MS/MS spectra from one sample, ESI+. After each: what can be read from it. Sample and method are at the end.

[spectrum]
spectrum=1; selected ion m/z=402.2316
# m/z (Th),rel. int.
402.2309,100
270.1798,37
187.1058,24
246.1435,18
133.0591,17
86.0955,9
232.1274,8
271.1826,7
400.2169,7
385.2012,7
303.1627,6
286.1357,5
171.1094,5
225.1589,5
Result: Best ion formula, uncertain: C17H32N5O6+. tR 1.8 min.
Annotated peaks: m/z 86.0955 C5H12N+ | m/z 225.1589 C12H21N2O2+ | m/z 232.1274 C9H18N3O4+ | m/z 246.1435 C10H20N3O4+ | m/z 303.1627 C12H23N4O5+ | m/z 402.2309 precursor

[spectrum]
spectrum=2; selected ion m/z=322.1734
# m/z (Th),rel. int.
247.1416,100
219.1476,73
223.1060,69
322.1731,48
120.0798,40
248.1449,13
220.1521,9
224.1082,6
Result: [M+H]+ of C16H23N3O4; probably Val-Phe-Gly, CC(C)C(N)C(=O)NC(Cc1ccccc1)C(=O)NCC(=O)O or a near isomer. Likely class: Polypeptides. tR 1.7 min.
Annotated peaks: m/z 120.0798 C8H10N+ | m/z 219.1476 C13H19N2O+ | m/z 223.1060 C11H15N2O3+ | m/z 247.1416 C14H19N2O2+ | m/z 322.1731 precursor
Structure candidates for C16H23N3O4 [M+H]+, most likely first: Val-Phe-Gly, CC(C)C(N)C(=O)NC(Cc1ccccc1)C(=O)NCC(=O)O (77%) | other (23%)

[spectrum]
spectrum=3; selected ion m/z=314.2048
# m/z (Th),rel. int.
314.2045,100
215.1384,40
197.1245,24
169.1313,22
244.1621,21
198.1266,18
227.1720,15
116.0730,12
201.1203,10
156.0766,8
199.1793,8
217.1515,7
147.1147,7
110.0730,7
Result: C15H28N3O4+; most likely C15H27N3O4 as [M+H]+. No structure assigned. This scan alone may not settle the call. tR 1.8 min.
Annotated peaks: m/z 156.0766 C6H10N3O2+ | m/z 169.1313 C9H17N2O+ | m/z 198.1266 C14H16N+ | m/z 199.1793 C11H23N2O+ | m/z 215.1384 C10H19N2O3+ | m/z 314.2045 precursor
Structure candidates for C15H27N3O4 [M+H]+, most likely first: Pro-Val-Val, CC(C)C(NC(=O)C(NC(=O)C1CCCN1)C(C)C)C(=O)O (42%) | Val-Pro-Val, CC(C)C(N)C(=O)N1CCCC1C(=O)NC(C(=O)O)C(C)C (4%) | other (54%)

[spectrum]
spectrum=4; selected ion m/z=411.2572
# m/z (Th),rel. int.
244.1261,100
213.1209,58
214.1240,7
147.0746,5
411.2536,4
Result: [M+H]+ of C20H34N4O5; probably CC(C)C(N)C(=O)NC(C(=O)N1CCCC1C(=O)N1CCCC1C(=O)O)C(C)C or a near isomer. Likely class: Polypeptides. tR 1.7 min.
Annotated peaks: m/z 147.0746 C5H11N2O3+ | m/z 244.1261 C10H18N3O4+
Structure candidates for C20H34N4O5 [M+H]+, most likely first: CC(C)C(N)C(=O)NC(C(=O)N1CCCC1C(=O)N1CCCC1C(=O)O)C(C)C (74%) | other (26%)

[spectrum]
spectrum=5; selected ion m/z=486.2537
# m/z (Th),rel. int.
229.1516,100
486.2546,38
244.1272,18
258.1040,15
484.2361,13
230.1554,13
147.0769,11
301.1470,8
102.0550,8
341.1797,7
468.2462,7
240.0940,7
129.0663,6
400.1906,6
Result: C21H36N5O8+; most likely C21H35N5O8 as [M+H]+. No structure assigned. This scan alone may not settle the call. tR 1.8 min.
Annotated peaks: m/z 102.0550 C4H8NO2+ | m/z 129.0663 C5H9N2O2+ | m/z 147.0769 C5H11N2O3+ | m/z 229.1516 C11H21N2O3+ | m/z 240.0940 C5H14N5O6+ | m/z 341.1797 C15H25N4O5+ | m/z 468.2462 C21H34N5O7+ | m/z 486.2546 precursor

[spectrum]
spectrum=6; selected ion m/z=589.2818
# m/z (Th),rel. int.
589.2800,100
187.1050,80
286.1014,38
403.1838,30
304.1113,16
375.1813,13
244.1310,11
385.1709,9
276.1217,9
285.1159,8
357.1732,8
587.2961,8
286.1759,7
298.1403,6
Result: Best ion formula, uncertain: C24H41N6O11+. tR 1.7 min.
Annotated peaks: m/z 286.1759 C13H24N3O4+ | m/z 589.2800 precursor

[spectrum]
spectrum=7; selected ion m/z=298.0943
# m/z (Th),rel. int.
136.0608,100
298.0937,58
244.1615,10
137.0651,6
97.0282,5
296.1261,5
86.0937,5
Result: [M+H]+ of C11H15N5O3S; a weak lead is 5'-methylthioadenosine, CSCC1OC(n2cnc3c(N)ncnc32)C(O)C1O or something close to it. Likely class: 5'-deoxyribonucleosides. tR 1.7 min.
Annotated peaks: m/z 97.0282 C5H5O2+ | m/z 136.0608 C5H6N5+ | m/z 298.0937 precursor
Structure candidates for C11H15N5O3S [M+H]+, most likely first: 5'-methylthioadenosine, CSCC1OC(n2cnc3c(N)ncnc32)C(O)C1O (35%) | CSC1C(O)C(CO)OC1n1cnc2c(N)ncnc21 (10%) | other (55%)

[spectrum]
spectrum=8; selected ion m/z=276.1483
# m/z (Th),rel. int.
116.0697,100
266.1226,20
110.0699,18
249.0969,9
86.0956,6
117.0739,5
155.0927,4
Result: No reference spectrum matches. Formula: undetermined. Low-mass fragments fit 116.0697 C5H10NO2+, 86.0956 C5H12N+. tR 1.9 min.

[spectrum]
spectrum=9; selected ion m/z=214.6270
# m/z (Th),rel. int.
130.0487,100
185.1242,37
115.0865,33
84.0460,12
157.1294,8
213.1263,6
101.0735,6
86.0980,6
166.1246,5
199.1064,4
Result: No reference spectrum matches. Formula: undetermined. tR 1.6 min.

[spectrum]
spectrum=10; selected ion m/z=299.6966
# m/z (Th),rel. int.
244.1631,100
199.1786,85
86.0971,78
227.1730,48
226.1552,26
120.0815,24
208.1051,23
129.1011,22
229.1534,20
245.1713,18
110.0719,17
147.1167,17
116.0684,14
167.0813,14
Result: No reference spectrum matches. Formula: undetermined. Low-mass fragments fit 86.0971 C5H12N+. Often a marker: 86.0971 (leucine or isoleucine immonium); isomers are possible. tR 1.7 min.

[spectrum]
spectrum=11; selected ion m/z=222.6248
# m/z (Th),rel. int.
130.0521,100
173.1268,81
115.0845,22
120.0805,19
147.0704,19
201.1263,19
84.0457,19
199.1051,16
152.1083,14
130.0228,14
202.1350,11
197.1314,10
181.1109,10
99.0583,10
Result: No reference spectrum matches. Formula: undetermined. tR 1.9 min.

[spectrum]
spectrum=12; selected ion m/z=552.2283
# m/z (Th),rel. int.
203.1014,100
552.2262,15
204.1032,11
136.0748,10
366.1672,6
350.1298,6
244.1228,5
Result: [M+H]+ of C24H33N5O10; a weak lead is CC(NC(=O)C(N)CC(=O)O)C(=O)NC(Cc1ccc(O)cc1)C(=O)N1CCCC1C(=O)NC(CO)C(=O)O or something close to it. Likely class: Polypeptides. tR 1.6 min.
Annotated peaks: m/z 136.0748 C8H10NO+ | m/z 203.1014 C8H15N2O4+ | m/z 244.1228 C5H18N5O6+ | m/z 350.1298 C11H20N5O8+ | m/z 552.2262 precursor
Structure candidates for C24H33N5O10 [M+H]+, most likely first: CC(NC(=O)C(N)CC(=O)O)C(=O)NC(Cc1ccc(O)cc1)C(=O)N1CCCC1C(=O)NC(CO)C(=O)O (52%) | other (48%)

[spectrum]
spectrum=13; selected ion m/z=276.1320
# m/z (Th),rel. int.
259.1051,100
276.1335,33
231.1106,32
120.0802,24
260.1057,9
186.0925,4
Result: [M+H]+ of C14H17N3O3; a weak lead is Cyclo(S-Phe-S-Gln), NC(=O)CCC1NC(=O)C(Cc2ccccc2)NC1=O or something close to it. Likely class: Carboxylic acids and derivatives. tR 1.7 min.
Annotated peaks: m/z 120.0802 C8H10N+ | m/z 186.0925 C12H12NO+ | m/z 231.1106 C13H15N2O2+ | m/z 259.1051 C14H15N2O3+ | m/z 276.1335 precursor
Structure candidates for C14H17N3O3 [M+H]+, most likely first: Cyclo(S-Phe-S-Gln), NC(=O)CCC1NC(=O)C(Cc2ccccc2)NC1=O (63%) | other (37%)

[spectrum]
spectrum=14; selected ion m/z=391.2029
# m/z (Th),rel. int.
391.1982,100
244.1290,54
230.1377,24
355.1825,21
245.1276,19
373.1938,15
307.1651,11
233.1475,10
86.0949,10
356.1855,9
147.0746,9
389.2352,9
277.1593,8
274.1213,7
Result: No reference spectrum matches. Formula: undetermined. Losses from the precursor: H2O to 373.1938, 2 H2O to 355.1825. Low-mass fragments fit 147.0746 C5H11N2O3+, 86.0949 C5H12N+. Often a marker: 86.0949 (leucine or isoleucine immonium); isomers are possible. tR 1.8 min.

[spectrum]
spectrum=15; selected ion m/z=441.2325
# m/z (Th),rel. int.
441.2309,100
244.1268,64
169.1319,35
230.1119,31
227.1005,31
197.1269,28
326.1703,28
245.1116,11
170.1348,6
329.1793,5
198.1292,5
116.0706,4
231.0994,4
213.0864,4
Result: C20H33N4O7+; most likely C20H32N4O7 as [M+H]+. No structure assigned. tR 1.6 min.
Annotated peaks: m/z 116.0706 C5H10NO2+ | m/z 169.1319 C9H17N2O+ | m/z 197.1269 C10H17N2O2+ | m/z 213.0864 C9H13N2O4+ | m/z 230.1119 C9H16N3O4+ | m/z 244.1268 C10H18N3O4+ | m/z 326.1703 C15H24N3O5+ | m/z 329.1793 C14H25N4O5+ | m/z 441.2309 precursor
Structure candidates for C20H32N4O7 [M+H]+, most likely first: CC(C)C(NC(=O)C1CCCN1)C(=O)NC(CCC(=O)O)C(=O)N1CCCC1C(=O)O (in silico) (11%) | other (89%)

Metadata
Sample origin: Staphylococcus lugdunensis
Mass spectrometer: maXis
Extract: methanol
Material: bacterial culture supernatant extract
Setting: healthy human skin isolate
Medium: Tryptic Soy Broth
Project: Staphylococcus healthy skin isolates
